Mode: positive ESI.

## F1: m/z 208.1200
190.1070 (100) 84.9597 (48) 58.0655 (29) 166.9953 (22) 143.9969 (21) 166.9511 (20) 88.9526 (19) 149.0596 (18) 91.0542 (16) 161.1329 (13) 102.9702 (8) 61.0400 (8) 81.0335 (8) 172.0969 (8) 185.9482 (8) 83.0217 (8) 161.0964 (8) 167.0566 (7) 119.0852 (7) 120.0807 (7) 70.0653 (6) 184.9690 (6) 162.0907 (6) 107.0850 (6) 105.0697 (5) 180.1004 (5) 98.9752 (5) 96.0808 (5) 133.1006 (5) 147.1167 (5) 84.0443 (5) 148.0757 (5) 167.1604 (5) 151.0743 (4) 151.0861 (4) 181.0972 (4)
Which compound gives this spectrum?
Low-mass fragments fit 70.0653 C4H8N+, 58.0655 C3H8N+. Formula: undetermined. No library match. Retention 0.2 min.

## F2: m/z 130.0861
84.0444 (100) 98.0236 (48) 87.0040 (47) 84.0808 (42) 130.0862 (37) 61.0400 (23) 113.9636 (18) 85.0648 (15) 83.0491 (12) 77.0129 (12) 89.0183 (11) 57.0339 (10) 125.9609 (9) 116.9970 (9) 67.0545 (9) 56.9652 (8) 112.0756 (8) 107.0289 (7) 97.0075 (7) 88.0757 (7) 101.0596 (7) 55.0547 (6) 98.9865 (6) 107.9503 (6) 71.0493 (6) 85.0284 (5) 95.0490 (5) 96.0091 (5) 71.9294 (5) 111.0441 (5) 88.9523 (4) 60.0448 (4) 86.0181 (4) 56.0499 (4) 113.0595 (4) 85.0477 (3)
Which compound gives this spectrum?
Likely formula C6H11NO2 ([M+H]+, ion C6H12NO2+). (p = 0.80). Retention 0.2 min.
Peak formulas, by exact mass: 55.0547 C4H7+ (C2H5NO2 lost); 57.0339 C3H5O+ (C3H7NO lost); 60.0448 C2H6NO+ (C4H6O lost); 67.0545 C5H7+ (CH5NO2 lost); 71.0493 C4H7O+ (C2H5NO lost); 83.0491 C5H7O+ (CH5NO lost); 84.0444 C4H6NO+ (C2H6O lost); 84.0808 C5H10N+ (CH2O2 lost); 85.0284 C4H5O2+ (C2H7N lost); 85.0648 C5H9O+ (CH3NO lost); 88.0757 C4H10NO+ (C2H2O lost); 95.0490 C6H7O+ (H2O + NH3 lost); 101.0596 C5H9O2+ (CH3N lost); 112.0756 C6H10NO+ (H2O lost); 130.0862 precursor

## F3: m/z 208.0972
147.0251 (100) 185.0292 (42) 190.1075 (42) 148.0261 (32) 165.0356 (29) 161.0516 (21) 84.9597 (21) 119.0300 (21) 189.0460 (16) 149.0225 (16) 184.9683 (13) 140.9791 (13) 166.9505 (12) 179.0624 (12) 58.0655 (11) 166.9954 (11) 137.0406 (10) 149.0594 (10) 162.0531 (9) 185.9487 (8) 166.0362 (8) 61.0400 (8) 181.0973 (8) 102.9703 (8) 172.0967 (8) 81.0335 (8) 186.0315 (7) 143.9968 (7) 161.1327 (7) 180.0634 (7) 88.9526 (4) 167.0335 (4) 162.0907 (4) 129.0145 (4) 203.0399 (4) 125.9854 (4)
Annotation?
Best ion formula, uncertain: C11H14NO3+. This spectrum alone may not be enough to confirm it. Some main peaks are unassigned, so the spectrum may be mixed. Retention 0.2 min.

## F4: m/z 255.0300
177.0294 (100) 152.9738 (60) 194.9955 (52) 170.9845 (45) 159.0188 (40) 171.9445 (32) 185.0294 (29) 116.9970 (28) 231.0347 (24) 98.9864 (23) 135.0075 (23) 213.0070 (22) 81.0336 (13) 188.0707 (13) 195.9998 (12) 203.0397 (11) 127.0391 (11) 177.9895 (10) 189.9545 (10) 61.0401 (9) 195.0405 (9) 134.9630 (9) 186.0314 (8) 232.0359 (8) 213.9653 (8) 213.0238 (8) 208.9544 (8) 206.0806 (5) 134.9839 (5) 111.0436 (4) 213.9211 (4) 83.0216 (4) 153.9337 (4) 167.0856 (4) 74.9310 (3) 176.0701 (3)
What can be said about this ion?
Reads as inorganic or metal-containing ion. This scan alone may not settle the call. (p = 0.74). Retention 0.2 min.

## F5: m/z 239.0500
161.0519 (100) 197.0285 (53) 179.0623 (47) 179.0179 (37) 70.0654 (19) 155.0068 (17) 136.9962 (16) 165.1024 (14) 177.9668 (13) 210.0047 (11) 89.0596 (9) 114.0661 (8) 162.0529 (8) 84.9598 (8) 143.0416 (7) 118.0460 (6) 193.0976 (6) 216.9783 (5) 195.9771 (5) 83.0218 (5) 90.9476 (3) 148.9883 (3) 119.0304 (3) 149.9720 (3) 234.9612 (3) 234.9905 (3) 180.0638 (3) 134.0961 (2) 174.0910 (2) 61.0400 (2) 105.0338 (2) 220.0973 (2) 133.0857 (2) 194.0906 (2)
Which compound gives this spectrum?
Low-mass fragments fit 70.0654 C4H8N+. Possible markers: 70.0654 (proline immonium). Formula: undetermined. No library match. Retention 0.2 min.

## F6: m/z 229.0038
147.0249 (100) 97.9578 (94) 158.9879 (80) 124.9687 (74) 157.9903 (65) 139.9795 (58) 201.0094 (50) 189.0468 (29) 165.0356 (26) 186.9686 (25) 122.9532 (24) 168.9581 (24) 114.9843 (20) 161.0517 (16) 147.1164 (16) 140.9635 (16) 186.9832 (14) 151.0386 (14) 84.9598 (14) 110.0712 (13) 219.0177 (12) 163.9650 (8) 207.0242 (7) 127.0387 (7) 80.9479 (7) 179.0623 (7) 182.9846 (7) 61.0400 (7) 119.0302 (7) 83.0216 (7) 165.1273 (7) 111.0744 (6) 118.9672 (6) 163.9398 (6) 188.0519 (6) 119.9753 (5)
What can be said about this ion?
Losses from the precursor: CO to 201.0094. Formula: undetermined. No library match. Retention 0.2 min.

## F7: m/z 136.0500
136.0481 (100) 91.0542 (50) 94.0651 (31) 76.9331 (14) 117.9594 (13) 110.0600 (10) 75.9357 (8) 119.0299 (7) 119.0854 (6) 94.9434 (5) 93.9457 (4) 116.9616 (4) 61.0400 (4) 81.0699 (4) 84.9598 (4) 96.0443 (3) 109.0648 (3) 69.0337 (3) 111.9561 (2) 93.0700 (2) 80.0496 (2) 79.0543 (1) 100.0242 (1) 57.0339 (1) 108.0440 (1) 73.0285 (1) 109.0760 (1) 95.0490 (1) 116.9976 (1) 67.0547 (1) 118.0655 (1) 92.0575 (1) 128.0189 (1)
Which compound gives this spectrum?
Low-mass fragments fit 91.0542 C7H7+, 81.0699 C6H9+, 69.0337 C4H5O+. Possible markers: 91.0542 (benzyl or tropylium). Formula: undetermined. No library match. Retention 0.2 min.

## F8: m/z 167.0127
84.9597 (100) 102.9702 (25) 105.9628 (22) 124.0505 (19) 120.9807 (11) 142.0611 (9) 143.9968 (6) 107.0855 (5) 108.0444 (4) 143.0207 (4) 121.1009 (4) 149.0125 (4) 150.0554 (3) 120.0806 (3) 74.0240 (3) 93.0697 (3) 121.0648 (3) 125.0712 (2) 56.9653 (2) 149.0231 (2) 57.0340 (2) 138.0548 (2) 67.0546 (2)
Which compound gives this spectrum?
Reads as inorganic or metal-containing ion. This scan alone may not settle the call. (p = 0.78). Retention 0.2 min.

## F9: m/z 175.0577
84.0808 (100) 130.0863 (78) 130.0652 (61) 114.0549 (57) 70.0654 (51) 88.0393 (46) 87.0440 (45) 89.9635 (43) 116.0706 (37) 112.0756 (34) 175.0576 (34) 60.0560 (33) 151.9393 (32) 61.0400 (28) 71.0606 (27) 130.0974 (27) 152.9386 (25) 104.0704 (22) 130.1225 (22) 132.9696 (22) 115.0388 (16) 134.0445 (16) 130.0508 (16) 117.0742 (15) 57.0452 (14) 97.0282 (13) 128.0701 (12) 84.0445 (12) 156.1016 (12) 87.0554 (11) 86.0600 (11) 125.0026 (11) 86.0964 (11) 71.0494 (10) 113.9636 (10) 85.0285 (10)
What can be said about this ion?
Low-mass fragments fit 84.0445 C4H6NO+, 71.0606 C3H7N2+, 70.0654 C4H8N+, 57.0452 C2H5N2+. Possible markers: 70.0654 (proline immonium). Formula: undetermined. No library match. Retention 0.3 min.

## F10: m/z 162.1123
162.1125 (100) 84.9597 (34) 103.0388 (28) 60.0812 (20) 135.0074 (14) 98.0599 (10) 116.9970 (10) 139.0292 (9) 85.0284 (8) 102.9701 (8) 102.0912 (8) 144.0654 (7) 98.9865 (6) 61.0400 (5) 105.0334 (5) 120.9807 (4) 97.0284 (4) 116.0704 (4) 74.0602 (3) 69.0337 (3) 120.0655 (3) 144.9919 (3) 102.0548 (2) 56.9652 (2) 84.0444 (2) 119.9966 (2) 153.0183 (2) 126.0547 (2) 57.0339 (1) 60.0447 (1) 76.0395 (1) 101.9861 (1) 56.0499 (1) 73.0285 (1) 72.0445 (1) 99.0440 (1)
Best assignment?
Ion formula C7H16NO3+; adduct and structure open. Retention 0.3 min.

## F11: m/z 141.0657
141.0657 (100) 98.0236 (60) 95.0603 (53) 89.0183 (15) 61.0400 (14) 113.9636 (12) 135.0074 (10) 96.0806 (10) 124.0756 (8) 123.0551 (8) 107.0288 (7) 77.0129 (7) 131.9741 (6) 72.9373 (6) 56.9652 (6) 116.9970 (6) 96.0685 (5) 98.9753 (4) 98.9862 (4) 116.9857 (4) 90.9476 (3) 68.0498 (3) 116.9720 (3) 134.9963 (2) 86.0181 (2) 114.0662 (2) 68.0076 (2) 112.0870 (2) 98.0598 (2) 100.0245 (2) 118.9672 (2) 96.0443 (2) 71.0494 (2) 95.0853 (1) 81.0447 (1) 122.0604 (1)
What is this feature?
Likely formula C6H8N2O2 ([M+H]+, ion C6H9N2O2+). (p = 0.71). Retention 0.3 min.
Peak formulas, by exact mass: 68.0498 C4H6N+ (C2H3NO2 lost); 77.0129 C4HN2+ (C2H8O2 lost); 95.0603 C5H7N2+ (CH2O2 lost); 98.0236 C4H4NO2+ (C2H5N lost); 123.0551 C6H7N2O+ (H2O lost); 141.0657 precursor

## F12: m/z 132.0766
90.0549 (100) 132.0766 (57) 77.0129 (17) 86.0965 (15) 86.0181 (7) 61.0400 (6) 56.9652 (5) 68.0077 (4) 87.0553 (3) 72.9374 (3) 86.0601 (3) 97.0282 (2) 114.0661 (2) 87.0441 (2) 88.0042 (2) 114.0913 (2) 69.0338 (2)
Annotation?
[M+H]+ of C4H9N3O2, probably Creatine, CN(CC(=O)O)C(=N)N. Likely class: Carboxylic acids and derivatives. This scan alone may not settle the call. (p = 0.83). Retention 0.3 min.
Ranked candidates for C4H9N3O2 [M+H]+: 0.83 Creatine, CN(CC(=O)O)C(=N)N; 0.17 something else
Peak formulas, by exact mass: 90.0549 C3H8NO2+ (CH2N2 lost); 132.0766 precursor

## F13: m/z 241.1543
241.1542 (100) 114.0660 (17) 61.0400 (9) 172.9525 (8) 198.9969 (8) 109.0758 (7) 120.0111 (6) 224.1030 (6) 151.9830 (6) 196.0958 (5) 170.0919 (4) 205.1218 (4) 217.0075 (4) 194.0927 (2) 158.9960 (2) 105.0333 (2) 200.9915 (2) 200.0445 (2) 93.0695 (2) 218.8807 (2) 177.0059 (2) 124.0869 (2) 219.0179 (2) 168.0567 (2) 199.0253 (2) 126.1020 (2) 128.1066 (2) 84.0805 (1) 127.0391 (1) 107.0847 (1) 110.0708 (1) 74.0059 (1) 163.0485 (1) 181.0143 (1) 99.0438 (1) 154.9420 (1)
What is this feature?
Best ion formula, uncertain: C12H21N2O3+. This spectrum alone may not be enough to confirm it. Retention 0.3 min.

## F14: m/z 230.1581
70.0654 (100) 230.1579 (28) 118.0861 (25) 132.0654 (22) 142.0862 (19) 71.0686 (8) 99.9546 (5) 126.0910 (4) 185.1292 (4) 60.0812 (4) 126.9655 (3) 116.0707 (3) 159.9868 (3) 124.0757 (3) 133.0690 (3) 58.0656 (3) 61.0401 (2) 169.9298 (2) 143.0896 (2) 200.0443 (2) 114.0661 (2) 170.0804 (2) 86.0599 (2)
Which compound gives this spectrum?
Best ion formula, uncertain: C11H21N2O3+. The selected precursor is its M+1 isotope peak. (p = 0.84). Retention 0.3 min.

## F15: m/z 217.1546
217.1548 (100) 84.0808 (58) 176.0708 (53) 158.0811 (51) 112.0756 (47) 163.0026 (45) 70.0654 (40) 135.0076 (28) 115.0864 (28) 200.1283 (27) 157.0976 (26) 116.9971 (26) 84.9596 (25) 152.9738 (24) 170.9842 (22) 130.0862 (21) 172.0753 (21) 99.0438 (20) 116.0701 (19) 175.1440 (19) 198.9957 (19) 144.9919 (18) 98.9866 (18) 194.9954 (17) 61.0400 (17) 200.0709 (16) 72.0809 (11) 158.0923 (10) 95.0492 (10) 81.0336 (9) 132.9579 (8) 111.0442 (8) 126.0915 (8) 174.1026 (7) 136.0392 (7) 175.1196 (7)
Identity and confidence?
Likely formula C10H20N2O3 ([M+H]+, ion C10H21N2O3+). Likely class: Carboxylic acids and derivatives. (p = 0.77). Retention 0.3 min.
Peak formulas, by exact mass: 70.0654 C4H8N+; 72.0809 C4H10N+; 81.0336 C5H5O+; 84.0808 C5H10N+; 95.0492 C6H7O+; 99.0438 C5H7O2+; 111.0442 C6H7O2+; 112.0756 C6H10NO+; 115.0864 C5H11N2O+; 116.0701 C5H10NO2+; 126.0915 C7H12NO+ (C3H9NO2 lost); 130.0862 C6H12NO2+ (C4H9NO lost); 157.0976 C7H13N2O2+ (C3H8O lost); 158.0811 C7H12NO3+ (C3H9N lost); 175.1440 C8H19N2O2+ (C2H2O lost); 200.1283 C10H18NO3+ (NH3 lost); 217.1548 precursor

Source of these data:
Acquired on: Q Exactive
Study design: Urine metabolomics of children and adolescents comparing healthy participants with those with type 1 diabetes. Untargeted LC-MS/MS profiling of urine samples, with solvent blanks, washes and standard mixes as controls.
Sample: method: C18 RP-UHPLC positive mode, Q Exactive; run type: blank
Dataset: SEED Grants - - Urine
